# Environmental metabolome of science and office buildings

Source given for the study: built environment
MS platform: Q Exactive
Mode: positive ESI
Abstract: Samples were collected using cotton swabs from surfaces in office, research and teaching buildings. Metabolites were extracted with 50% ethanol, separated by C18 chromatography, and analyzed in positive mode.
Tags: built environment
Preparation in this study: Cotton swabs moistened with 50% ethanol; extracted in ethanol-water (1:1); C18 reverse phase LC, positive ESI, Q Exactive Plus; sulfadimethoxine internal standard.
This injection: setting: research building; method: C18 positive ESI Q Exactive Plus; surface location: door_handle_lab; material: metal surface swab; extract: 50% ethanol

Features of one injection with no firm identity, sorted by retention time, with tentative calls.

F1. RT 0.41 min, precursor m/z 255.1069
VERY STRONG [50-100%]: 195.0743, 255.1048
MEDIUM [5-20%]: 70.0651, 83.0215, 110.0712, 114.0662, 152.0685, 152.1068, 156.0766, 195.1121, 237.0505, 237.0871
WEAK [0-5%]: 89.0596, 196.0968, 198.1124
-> Fragments with one fitting formula: 114.0662 C4H8N3O+, 110.0712 C5H8N3+, 70.0651 C4H8N+.

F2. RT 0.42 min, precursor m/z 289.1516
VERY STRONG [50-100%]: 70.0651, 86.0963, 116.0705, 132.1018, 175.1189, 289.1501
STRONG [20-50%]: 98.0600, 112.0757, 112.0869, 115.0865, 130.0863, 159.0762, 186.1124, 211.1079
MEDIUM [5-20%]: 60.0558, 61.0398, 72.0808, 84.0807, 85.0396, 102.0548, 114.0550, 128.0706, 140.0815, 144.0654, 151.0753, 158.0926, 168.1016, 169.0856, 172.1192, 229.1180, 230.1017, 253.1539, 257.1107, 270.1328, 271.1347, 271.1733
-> Fragments with one fitting formula: 116.0705 C5H10NO2+, 86.0963 C5H12N+, 70.0651 C4H8N+. Commonly read as 86.0963 (leucine or isoleucine immonium), 70.0651 (proline immonium), though other structures fit.

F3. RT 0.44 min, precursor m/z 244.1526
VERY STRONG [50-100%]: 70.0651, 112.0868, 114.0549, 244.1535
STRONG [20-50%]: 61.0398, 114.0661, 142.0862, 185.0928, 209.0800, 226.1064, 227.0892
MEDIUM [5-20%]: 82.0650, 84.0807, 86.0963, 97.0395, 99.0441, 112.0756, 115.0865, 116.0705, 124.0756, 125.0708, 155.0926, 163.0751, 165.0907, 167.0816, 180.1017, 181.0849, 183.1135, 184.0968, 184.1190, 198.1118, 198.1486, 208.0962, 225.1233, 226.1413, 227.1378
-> Fragments with one fitting formula: 114.0549 C5H8NO2+, 112.0868 C5H10N3+, 70.0651 C4H8N+. Commonly read as 70.0651 (proline immonium), though other structures fit.
